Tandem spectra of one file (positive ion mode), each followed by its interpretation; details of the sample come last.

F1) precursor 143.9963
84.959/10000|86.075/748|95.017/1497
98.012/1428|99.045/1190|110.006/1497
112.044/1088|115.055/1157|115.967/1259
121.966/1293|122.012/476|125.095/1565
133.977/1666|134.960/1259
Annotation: No confident match or formula. RT 4.0 min.

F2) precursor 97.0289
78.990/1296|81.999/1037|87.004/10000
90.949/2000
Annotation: Best ion formula, uncertain: C5H5O2+. Much of the strong signal is not assigned to this ion. RT 4.1 min.

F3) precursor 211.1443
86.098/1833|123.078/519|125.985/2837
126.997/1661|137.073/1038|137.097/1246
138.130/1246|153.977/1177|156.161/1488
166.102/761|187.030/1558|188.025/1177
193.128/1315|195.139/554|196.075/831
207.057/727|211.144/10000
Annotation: Likely formula C11H18N2O2 ([M+H]+, ion C11H19N2O2+). RT 4.2 min.

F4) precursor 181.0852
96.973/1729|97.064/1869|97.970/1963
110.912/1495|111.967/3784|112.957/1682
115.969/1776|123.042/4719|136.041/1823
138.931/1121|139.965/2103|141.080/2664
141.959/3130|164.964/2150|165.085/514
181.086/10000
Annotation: Best ion formula, uncertain: C10H13O3+. Another ion of the same compound would help confirm this. Much of the strong signal is not assigned to this ion. RT 5.1 min.

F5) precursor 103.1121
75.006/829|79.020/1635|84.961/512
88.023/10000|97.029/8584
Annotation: Best ion formula, uncertain: C6H15O+. The call may need more than this one scan. Much of the strong signal is not assigned to this ion. RT 5.2 min.

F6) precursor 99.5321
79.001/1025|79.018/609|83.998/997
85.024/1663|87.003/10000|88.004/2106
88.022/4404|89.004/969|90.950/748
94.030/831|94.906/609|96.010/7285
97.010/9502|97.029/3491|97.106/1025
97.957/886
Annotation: No annotation. RT 5.2 min.

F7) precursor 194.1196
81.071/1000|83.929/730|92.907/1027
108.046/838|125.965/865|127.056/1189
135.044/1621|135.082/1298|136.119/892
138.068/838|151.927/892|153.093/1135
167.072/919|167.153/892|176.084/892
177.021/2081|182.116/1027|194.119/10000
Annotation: Best ion formula, uncertain: C11H16NO2+. This scan alone may not settle the call. RT 5.5 min.

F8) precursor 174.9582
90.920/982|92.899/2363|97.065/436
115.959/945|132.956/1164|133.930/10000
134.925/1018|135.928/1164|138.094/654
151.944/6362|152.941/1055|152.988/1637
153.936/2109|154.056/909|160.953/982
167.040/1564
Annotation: Likely inorganic or metal-containing ion. Confidence 0.80. RT 5.8 min.

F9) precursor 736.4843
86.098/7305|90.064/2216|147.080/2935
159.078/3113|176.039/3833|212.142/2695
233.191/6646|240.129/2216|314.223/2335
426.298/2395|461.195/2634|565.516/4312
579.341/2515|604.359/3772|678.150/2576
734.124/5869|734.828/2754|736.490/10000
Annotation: Unassigned. RT 5.9 min.

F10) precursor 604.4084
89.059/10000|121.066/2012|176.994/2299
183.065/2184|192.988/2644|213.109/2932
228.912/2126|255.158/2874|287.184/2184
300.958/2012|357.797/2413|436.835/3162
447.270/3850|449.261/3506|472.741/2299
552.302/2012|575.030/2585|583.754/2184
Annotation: Best ion formula, uncertain: C31H58NO10+. The call may need more than this one scan. Much of the strong signal is not assigned to this ion. RT 6.0 min.

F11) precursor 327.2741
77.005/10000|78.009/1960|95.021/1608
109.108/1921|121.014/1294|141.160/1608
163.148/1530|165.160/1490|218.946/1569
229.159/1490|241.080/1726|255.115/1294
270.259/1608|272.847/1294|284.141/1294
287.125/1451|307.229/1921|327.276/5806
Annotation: Not annotated. RT 6.1 min.

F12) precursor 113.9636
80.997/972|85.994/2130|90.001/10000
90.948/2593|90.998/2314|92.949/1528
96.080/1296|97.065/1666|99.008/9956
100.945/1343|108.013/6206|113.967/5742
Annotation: Likely inorganic or metal-containing ion. This scan alone may not settle the call. Confidence 0.52. RT 6.6 min.

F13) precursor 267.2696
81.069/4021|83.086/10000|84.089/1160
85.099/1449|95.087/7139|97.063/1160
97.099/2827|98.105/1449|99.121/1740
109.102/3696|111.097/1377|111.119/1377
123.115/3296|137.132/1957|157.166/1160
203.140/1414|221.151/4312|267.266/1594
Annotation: Composition C18H35O+; not identified further. Much of the strong signal is not assigned to this ion. RT 6.9 min.

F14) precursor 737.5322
85.099/982|103.013/938|113.060/1183 (C6H9O2+)
137.098/1094|193.085/1227 (C11H13O3+)|197.163/982
213.979/870|272.131/960|344.983/848
371.163/826|417.072/938|427.285/1094 (C20H44O7P+)
533.579/1005|565.518/10000 (C36H69O4+)|566.518/5088
567.538/826 (C36H71O4+)|727.773/848|735.341/893
Annotation: Best ion formula, uncertain: C39H78O10P+. Confidence 0.58. RT 7.6 min.

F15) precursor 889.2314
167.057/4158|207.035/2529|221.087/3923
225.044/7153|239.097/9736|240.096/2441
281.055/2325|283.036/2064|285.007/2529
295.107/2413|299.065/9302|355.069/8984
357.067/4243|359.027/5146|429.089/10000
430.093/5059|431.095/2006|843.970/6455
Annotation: Likely siloxane background ion. This scan alone may not settle the call. Confidence 0.93. RT 7.8 min.

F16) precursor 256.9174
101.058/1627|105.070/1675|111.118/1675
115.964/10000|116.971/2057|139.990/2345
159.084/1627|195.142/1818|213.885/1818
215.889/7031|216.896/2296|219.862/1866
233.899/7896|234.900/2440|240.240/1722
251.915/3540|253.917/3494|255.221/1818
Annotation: Unknown. RT 7.9 min.

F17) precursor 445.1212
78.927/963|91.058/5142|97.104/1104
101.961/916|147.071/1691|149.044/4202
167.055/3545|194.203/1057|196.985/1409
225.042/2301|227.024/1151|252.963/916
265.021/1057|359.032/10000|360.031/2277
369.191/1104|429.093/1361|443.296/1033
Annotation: Best ion formula, uncertain: C20H26KN2O5S+. RT 8.5 min.

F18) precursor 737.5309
81.071/1912|95.086/1471 (C7H11+)|123.039/1059
192.910/1059|221.123/1294|231.081/1059 (C17H11O+)
236.115/1588|285.057/1323|285.249/1500
299.071/2206|355.080/1235|371.163/1206
386.882/1177|429.084/1235|565.460/1794 (C31H66O6P+)
565.520/10000 (C36H69O4+)|566.522/5825|567.529/1853
Annotation: Likely formula C39H77O10P ([M+H]+, ion C39H78O10P+). Likely class: Glycerophospholipids. This scan alone may not settle the call. Confidence 0.77. RT 8.6 min.

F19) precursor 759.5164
153.083/817|155.857/779|177.091/931 (C11H13O2+)
180.117/760|189.005/894|195.005/10000
221.930/742|226.918/723|243.998/931
284.131/723|285.130/723 (C12H22NaO6+)|373.165/1027
401.212/875|447.103/742|565.517/950
566.529/931|587.502/779|759.516/5913 (precursor)
Annotation: Likely formula C39H77O10P ([M+Na]+, ion C39H77NaO10P+). Confidence 0.75. RT 8.8 min.

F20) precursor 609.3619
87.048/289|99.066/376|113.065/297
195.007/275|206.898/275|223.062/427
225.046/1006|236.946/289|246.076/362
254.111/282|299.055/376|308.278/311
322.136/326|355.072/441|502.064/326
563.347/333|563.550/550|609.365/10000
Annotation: No annotation. RT 9.5 min.

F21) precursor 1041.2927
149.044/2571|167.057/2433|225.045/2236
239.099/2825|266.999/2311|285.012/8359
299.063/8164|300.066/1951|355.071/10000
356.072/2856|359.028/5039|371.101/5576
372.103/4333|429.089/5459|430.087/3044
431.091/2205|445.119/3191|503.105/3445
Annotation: Likely siloxane background ion. Confidence 0.95. RT 9.7 min.

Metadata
Mass spectrometer: maXis
Sample metadata: run type: blank
Project: CMI - UVA Fecal Metabolomics 10.11.2018
Accession: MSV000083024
